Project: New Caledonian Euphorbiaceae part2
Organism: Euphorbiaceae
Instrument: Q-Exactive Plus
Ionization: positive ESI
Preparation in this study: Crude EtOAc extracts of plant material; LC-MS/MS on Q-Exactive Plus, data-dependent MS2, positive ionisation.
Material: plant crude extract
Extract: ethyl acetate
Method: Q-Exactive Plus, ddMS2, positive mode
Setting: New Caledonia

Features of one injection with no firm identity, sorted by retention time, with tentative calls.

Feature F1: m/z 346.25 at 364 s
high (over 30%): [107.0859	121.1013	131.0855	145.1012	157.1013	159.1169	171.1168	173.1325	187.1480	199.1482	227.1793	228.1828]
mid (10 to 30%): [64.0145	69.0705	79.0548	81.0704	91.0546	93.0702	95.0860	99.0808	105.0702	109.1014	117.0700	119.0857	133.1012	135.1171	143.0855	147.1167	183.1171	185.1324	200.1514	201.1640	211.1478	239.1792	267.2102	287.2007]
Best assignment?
Small ions: 171.1168 C13H15+, 159.1169 C12H15+, 157.1013 C12H13+, 145.1012 C11H13+, 131.0855 C10H11+.

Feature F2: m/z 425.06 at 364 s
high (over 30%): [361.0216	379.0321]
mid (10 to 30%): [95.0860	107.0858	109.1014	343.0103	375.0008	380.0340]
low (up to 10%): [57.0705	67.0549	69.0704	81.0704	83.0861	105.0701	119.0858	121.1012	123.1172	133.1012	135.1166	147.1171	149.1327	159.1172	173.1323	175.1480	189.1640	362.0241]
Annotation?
Small ions: 149.1327 C11H17+, 109.1014 C8H13+, 107.0858 C8H11+, 95.0860 C7H11+, 81.0704 C6H9+.

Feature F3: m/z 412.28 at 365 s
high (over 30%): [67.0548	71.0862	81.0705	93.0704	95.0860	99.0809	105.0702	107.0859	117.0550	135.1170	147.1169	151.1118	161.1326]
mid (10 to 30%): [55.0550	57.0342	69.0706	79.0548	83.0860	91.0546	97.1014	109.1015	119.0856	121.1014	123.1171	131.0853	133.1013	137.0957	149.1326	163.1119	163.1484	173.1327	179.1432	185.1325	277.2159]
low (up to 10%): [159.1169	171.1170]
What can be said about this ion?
Small ions: 151.1118 C10H15O+, 117.0550 C5H9O3+, 99.0809 C6H11O+, 93.0704 C7H9+, 71.0862 C5H11+.

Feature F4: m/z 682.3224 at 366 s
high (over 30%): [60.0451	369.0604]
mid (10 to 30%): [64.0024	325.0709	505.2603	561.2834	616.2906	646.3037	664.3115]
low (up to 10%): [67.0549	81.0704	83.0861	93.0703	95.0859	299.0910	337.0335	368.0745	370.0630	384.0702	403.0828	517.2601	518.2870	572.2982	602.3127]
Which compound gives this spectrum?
Small ions: 95.0859 C7H11+, 81.0704 C6H9+, 60.0451 C2H6NO+.

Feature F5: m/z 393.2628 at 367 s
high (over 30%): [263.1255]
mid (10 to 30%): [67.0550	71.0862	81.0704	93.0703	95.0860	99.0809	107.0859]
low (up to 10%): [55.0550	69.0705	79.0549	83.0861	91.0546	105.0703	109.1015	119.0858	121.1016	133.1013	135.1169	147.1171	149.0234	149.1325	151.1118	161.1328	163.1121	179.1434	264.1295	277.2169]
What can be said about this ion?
Small ions: 99.0809 C6H11O+, 95.0860 C7H11+, 93.0703 C7H9+, 81.0704 C6H9+, 71.0862 C5H11+.

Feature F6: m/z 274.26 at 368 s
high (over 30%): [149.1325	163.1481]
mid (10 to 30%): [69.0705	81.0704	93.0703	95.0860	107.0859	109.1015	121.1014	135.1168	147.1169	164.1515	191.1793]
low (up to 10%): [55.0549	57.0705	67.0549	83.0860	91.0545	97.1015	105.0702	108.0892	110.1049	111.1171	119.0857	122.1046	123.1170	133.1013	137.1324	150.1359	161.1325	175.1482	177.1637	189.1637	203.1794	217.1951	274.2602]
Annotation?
Small ions: 69.0705 C5H9+, 55.0549 C4H7+.

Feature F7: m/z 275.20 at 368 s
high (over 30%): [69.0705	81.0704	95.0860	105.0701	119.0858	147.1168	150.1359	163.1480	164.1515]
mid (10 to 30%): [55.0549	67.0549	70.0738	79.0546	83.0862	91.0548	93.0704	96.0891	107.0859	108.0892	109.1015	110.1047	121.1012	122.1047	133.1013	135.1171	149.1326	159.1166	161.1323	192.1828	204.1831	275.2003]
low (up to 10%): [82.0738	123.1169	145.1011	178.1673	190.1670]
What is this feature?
Small ions: 163.1480 C12H19+, 119.0858 C9H11+, 95.0860 C7H11+, 81.0704 C6H9+, 69.0705 C5H9+.

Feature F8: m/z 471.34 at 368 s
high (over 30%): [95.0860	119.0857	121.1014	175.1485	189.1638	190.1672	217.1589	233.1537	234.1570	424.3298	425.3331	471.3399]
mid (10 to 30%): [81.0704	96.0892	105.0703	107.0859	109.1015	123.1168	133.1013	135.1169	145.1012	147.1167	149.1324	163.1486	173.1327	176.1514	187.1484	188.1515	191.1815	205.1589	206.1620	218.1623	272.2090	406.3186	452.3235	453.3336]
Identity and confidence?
Small ions: 147.1167 C11H15+, 119.0857 C9H11+, 109.1015 C8H13+, 107.0859 C8H11+, 95.0860 C7H11+.
